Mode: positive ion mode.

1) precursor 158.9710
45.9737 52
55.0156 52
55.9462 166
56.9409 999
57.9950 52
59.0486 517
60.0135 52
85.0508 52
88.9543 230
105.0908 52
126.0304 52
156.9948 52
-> Reads as inorganic or metal-containing ion. A better scan would help confirm this. (p = 0.76). RT 1362 s. CE 20.

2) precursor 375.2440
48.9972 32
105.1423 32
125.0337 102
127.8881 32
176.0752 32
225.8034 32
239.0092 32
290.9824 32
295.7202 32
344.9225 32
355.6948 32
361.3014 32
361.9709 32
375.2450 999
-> Best ion formula, uncertain: C21H36NaO4+. Another ion of the same compound would help confirm this. RT 1363 s. CE 20.

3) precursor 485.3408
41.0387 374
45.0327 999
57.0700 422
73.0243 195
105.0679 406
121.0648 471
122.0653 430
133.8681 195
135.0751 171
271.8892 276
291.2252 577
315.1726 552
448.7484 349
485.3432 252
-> Small ions: 57.0700 C4H9+, 45.0327 C2H5O+, 41.0387 C3H5+. RT 1363 s. CE 20.

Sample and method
Sample origin: Homo sapiens
MS platform: Bruker TIMS tof MS
Sample metadata: extract: untreated raw urine; material: urine; factor: Metabolite peak Area; sample source: Urine; chromatography: Reversed phase; Bruker Intensity Solo 1.8 C18-2 (2.1 × 100 mm 1.8 μm 90 Å)
Project: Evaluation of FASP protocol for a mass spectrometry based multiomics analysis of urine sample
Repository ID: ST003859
